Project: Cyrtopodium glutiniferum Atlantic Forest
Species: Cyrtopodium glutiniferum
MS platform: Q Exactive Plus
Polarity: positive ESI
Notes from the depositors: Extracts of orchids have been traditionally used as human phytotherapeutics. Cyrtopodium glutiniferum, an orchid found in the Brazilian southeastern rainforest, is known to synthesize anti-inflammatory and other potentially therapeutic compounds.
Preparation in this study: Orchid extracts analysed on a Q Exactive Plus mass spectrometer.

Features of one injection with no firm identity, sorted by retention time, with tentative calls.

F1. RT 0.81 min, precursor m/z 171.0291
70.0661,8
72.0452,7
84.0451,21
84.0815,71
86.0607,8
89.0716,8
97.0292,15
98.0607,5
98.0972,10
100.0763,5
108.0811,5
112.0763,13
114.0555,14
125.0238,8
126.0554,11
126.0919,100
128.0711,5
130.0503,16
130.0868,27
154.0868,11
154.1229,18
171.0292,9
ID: Precursor loses C2H2O3 to 97.0292. Low-mass fragments fit 125.0238 C6H5O3+, 97.0292 C5H5O2+.

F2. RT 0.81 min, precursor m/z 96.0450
53.0031,1 (C3HO+ (C2H5N lost))
68.0503,3 (C4H6N+ (CO lost))
69.0343,7 (C4H5O+ (HCN lost))
69.0456,5
71.0136,2
96.0451,100 (C5H6NO+ (precursor))
ID: Best ion formula, uncertain: C5H6NO+. (p = 0.64)

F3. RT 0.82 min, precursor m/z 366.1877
69.0344,24 (C4H5O+)
70.0659,31 (C4H8N+)
72.0452,53 (C3H6NO+)
81.0343,27 (C5H5O+)
85.0292,60 (C4H5O2+)
97.0292,39 (C5H5O2+)
109.0291,19 (C6H5O2+)
122.0242,33 (C6H4NO2+)
127.0396,39 (C6H7O3+)
141.1026,23 (C7H13N2O+)
145.0498,20 (C6H9O4+)
187.0608,57 (C8H11O5+ (C6H17N3O3 lost))
193.0979,20 (C10H13N2O2+ (C4H15NO6 lost))
205.0713,23 (C8H13O6+ (C6H15N3O2 lost))
237.0877,100 (C11H13N2O4+ (C3H15NO4 lost))
267.0985,24 (C12H15N2O5+ (C2H13NO3 lost))
282.1458,66 (C13H20N3O4+ (CH8O4 lost))
285.1092,66 (C12H17N2O6+ (C2H11NO2 lost))
303.1195,58 (C12H19N2O7+ (C2H9NO lost))
330.1675,22 (C14H24N3O6+ (2 H2O lost))
348.1774,59 (C14H26N3O7+ (H2O lost))
366.1844,39
ID: Best ion formula, uncertain: C14H28N3O8+. (p = 0.61)

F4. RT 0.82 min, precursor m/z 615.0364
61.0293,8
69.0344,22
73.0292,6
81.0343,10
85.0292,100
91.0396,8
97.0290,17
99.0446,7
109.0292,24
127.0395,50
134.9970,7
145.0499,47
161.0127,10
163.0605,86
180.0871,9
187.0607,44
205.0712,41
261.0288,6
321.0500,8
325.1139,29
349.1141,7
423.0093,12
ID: Low-mass fragments fit 127.0395 C6H7O3+, 109.0292 C6H5O2+, 99.0446 C5H7O2+, 97.0290 C5H5O2+, 91.0396 C3H7O3+, 85.0292 C4H5O2+, 81.0343 C5H5O+, 73.0292 C3H5O2+.

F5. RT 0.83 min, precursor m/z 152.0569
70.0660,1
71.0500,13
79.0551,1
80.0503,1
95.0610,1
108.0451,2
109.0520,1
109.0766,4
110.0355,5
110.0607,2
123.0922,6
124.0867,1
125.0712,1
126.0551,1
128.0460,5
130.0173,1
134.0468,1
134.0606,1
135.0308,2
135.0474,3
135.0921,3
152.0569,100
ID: Composition C5H6N5O+; not identified further.

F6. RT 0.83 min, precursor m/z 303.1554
70.0659,14 (C4H8N+)
71.0500,23 (C4H7O+)
84.0816,23 (C5H10N+)
97.0292,7 (C5H5O2+)
98.0607,26 (C5H8NO+)
99.0447,20 (C5H7O2+)
107.0498,13 (C7H7O+ (C6H16N2O5 lost))
114.0556,7 (C5H8NO2+ (C8H15NO4 lost))
116.0711,18 (C5H10NO2+ (C8H13NO4 lost))
141.1025,8 (C7H13N2O+ (C6H10O5 lost))
142.0867,8 (C7H12NO2+ (C6H11NO4 lost))
142.1231,25 (C8H16NO+ (C5H7NO5 lost))
154.0866,17 (C8H12NO2+ (C5H11NO4 lost))
176.0710,7 (C10H10NO2+ (C3H13NO4 lost))
184.0973,8 (C9H14NO3+ (C4H9NO3 lost))
188.0921,8 (C8H14NO4+ (C5H9NO2 lost))
213.1235,10 (C10H17N2O3+ (C3H6O3 lost))
235.1082,7 (C12H15N2O3+ (CH8O3 lost))
250.1086,6 (C13H16NO4+ (2 H2O + NH3 lost))
285.1465,7 (C13H21N2O5+ (H2O lost))
286.1285,20
303.1561,100 (C13H23N2O6+ (precursor))
ID: [M+H]+ of C13H22N2O6; probably Mycosporine glutaminol, COC1=C(NC(CO)CCC(N)=O)CC(O)(CO)CC1=O or a near isomer. (p = 0.76).
Ranked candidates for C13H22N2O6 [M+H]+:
  32% Mycosporine glutaminol, COC1=C(NC(CO)CCC(N)=O)CC(O)(CO)CC1=O
  5% Mycosporine-ornithine, COC1=C(NCCCC(N)C(=O)O)CC(O)(CO)CC1=O
  63% something else

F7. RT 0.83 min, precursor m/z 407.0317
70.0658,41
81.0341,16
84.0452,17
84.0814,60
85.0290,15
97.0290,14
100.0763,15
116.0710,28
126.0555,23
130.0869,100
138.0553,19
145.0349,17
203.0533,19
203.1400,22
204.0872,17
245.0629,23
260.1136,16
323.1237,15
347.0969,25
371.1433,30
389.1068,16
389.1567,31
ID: Low-mass fragments fit 138.0553 C7H8NO2+, 130.0869 C6H12NO2+, 126.0555 C6H8NO2+, 116.0710 C5H10NO2+, 100.0763 C5H10NO+, 97.0290 C5H5O2+, 85.0290 C4H5O2+, 84.0814 C5H10N+, 84.0452 C4H6NO+, 81.0341 C5H5O+, 70.0658 C4H8N+.

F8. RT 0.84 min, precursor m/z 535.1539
69.0342,5 (C4H5O+)
81.0342,2 (C5H5O+)
84.0814,10 (C5H10N+)
85.0291,19 (C4H5O2+)
97.0290,6 (C5H5O2+)
99.0447,2 (C5H7O2+)
102.1017,1
109.0289,5 (C6H5O2+)
127.0394,8 (C6H7O3+)
130.0868,22 (C6H12NO2+)
145.0501,8 (C6H9O4+)
163.0611,10 (C6H11O5+)
167.8406,1
187.0609,5 (C8H11O5+)
191.0390,3
205.0714,2 (C8H13O6+)
212.0447,2
237.0296,2
263.0619,1
299.0622,2 (C9H15O11+)
325.1139,2 (C12H21O10+)
535.1550,100 (C19H32KN2O13+ (precursor))
ID: [M+K]+ of C19H32N2O13; a weak lead is (NAG)(NAM)-None, CC(=O)NC1C(OC2C(CO)OC(O)C(NC(C)=O)C2OC(C)C(=O)O)OC(CO)C(O)C1O or something close to it. Class: Organooxygen compounds. Another ion of the same compound would help confirm this. (p = 0.63)
